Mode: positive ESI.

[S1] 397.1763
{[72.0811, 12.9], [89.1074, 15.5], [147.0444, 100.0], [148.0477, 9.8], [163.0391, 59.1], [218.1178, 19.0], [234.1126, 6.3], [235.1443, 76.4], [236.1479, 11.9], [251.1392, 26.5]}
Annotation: [M+H]+ of C22H24N2O5, probably O=C(C=Cc1ccc(O)cc1)NCCCCNC(=O)C=Cc1ccc(O)c(O)c1. Class: Cinnamic acids and derivatives. Elutes at 3.1 min.
Annotated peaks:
- 251.1392: C13H19N2O3+ from *NCCCCNC(=O)C=Cc1ccc(O)c(O)c1
- 235.1443: C13H19N2O2+ from *NCCCCNC(=O)C=Cc1ccc(O)cc1
- 234.1126: C13H16NO3+ from *CCCCNC(=O)C=Cc1ccc(O)c(O)c1
- 218.1178: C13H16NO2+ from *CCCCNC(=O)C=Cc1ccc(O)cc1
- 163.0391: C9H7O3+ caffeoyl acylium
- 147.0444: C9H7O2+ coumaroyl acylium
- 89.1074: C4H13N2+
- 72.0811: C4H10N+
Structure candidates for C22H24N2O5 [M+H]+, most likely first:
- 0.75 O=C(C=Cc1ccc(O)cc1)NCCCCNC(=O)C=Cc1ccc(O)c(O)c1
- 0.25 something else

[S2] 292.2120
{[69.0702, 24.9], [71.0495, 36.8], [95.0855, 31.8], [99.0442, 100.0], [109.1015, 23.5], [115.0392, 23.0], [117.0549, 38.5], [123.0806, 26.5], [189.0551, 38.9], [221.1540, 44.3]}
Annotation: A weak lead: FA 14:1;O3, C14H26O5, [M+NH4]+. Elutes at 3.1 min.
Annotated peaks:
- 221.1540: C14H21O2+ (loss of H9NO3)
- 123.0806: C8H11O+
- 117.0549: C5H9O3+
- 115.0392: C5H7O3+
- 109.1015: C8H13+
- 99.0442: C5H7O2+
- 95.0855: C7H11+
- 71.0495: C4H7O+
- 69.0702: C5H9+

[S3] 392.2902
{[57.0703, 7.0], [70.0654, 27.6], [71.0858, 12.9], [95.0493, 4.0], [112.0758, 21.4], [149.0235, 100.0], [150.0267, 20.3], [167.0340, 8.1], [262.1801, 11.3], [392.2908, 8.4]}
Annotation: By mass alone: 112.0758 C6H10NO+, 71.0858 C5H11+, 70.0654 C4H8N+, 57.0703 C4H9+. Commonly read as 70.0654 (proline immonium), though other structures fit. Elutes at 3.2 min.

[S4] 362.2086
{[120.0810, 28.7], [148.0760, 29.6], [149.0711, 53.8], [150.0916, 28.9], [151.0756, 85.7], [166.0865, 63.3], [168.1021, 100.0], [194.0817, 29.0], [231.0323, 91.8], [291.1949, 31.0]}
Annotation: By mass alone: 150.0916 C9H12NO+, 120.0810 C8H10N+. Commonly read as 120.0810 (phenylalanine immonium), though other structures fit. Elutes at 3.3 min.

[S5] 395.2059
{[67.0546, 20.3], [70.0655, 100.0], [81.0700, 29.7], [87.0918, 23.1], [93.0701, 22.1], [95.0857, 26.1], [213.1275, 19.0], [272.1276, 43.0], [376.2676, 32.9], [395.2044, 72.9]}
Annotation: By mass alone: 95.0857 C7H11+, 93.0701 C7H9+, 87.0918 C4H11N2+, 81.0700 C6H9+, 70.0655 C4H8N+, 67.0546 C5H7+. Commonly read as 70.0655 (proline immonium), though other structures fit. Elutes at 3.6 min.

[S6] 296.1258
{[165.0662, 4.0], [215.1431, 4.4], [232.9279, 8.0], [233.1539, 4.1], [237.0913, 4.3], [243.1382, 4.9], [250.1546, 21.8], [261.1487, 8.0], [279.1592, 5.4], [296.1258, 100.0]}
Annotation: Tentative composition C16H19NNaO3+. Another ion of the same compound would help confirm this. Elutes at 3.7 min.

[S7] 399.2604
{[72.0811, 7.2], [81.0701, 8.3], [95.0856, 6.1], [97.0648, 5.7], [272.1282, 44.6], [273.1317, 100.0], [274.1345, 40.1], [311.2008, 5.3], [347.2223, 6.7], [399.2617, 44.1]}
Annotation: By mass alone: 97.0648 C6H9O+, 95.0856 C7H11+, 81.0701 C6H9+, 72.0811 C4H10N+. Elutes at 3.7 min.

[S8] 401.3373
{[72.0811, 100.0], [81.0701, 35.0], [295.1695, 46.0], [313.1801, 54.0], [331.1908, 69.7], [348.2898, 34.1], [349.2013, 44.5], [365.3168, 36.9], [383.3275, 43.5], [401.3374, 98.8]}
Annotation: Ion C22H45N2O4+, likely [M+H]+ of C22H44N2O4; structure open. A better scan would help confirm this. Elutes at 3.8 min.
Annotated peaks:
- 401.3374: precursor
- 383.3275: C22H43N2O3+ (loss of H2O)
- 365.3168: C22H41N2O2+ (loss of 2 H2O)
- 348.2898: C22H38NO2+ (loss of 2 H2O + NH3)
- 81.0701: C6H9+
- 72.0811: C4H10N+

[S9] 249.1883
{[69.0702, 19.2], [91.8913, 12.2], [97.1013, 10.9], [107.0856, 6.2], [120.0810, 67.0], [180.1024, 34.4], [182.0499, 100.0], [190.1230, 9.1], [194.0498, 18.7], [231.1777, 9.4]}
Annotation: No annotation. Elutes at 3.8 min.

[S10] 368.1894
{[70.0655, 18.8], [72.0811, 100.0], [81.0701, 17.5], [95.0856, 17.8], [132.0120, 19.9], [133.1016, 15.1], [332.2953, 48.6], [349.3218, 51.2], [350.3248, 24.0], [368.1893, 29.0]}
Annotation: Ion C19H30NO4S+, likely [M+H]+ of C19H29NO4S; structure open. A better scan would help confirm this. Elutes at 4.1 min.
Annotated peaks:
- 368.1893: precursor
- 133.1016: C10H13+
- 132.0120: C4H6NO2S+
- 95.0856: C7H11+
- 81.0701: C6H9+
- 72.0811: C4H10N+
- 70.0655: C4H8N+

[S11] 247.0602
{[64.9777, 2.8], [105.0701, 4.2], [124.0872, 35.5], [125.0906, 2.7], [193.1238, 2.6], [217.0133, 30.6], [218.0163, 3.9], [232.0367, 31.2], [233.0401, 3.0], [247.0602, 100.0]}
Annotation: By mass alone: 124.0872 C6H10N3+, 105.0701 C8H9+. Elutes at 4.1 min.

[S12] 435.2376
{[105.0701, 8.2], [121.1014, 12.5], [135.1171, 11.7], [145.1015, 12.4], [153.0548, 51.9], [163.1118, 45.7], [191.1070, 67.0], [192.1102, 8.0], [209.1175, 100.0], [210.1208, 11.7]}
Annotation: By mass alone: 163.1118 C11H15O+, 153.0548 C8H9O3+, 145.1015 C11H13+, 135.1171 C10H15+, 121.1014 C9H13+, 105.0701 C8H9+. Elutes at 4.4 min.

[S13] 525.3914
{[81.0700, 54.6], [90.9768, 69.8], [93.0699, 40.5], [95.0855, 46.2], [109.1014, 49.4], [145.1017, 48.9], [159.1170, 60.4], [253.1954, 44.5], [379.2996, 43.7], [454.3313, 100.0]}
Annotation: Tentative composition C29H53N2O6+. Elutes at 4.6 min.
Annotated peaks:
- 454.3313: C29H44NO3+ (loss of H9NO3)
- 379.2996: C27H39O+
- 253.1954: C19H25+
- 159.1170: C12H15+
- 145.1017: C11H13+
- 109.1014: C8H13+
- 95.0855: C7H11+
- 93.0699: C7H9+
- 81.0700: C6H9+

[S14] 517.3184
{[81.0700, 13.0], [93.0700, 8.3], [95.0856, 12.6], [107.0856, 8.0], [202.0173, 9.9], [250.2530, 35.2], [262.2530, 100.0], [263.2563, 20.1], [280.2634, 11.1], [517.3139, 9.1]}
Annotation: Tentative composition C27H49O7S+. Another ion of the same compound would help confirm this. Much of the strong signal is not assigned to this ion. Elutes at 4.6 min.

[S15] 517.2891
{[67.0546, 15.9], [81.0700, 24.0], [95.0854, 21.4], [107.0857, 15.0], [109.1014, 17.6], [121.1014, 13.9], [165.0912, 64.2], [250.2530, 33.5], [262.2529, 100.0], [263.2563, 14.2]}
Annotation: By mass alone: 121.1014 C9H13+, 109.1014 C8H13+, 107.0857 C8H11+, 95.0854 C7H11+, 81.0700 C6H9+, 67.0546 C5H7+. Ranked ion formulas (unconfirmed): C32H41N2O2S+ (84% of fragment height); C26H42N2NaO7+ (84% of fragment height). Elutes at 4.6 min.

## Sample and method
Organism: Homo sapiens
Mass spectrometer: Q Exactive
Preparation in this study: Stool extracts analysed by LC-MS/MS on a Q Exactive with data-dependent acquisition.
Study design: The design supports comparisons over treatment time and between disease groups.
Material: feces
Time: week 2
Clinical group: Crohn's disease
Dataset: Untargeted Metabolomics Samples UCSD
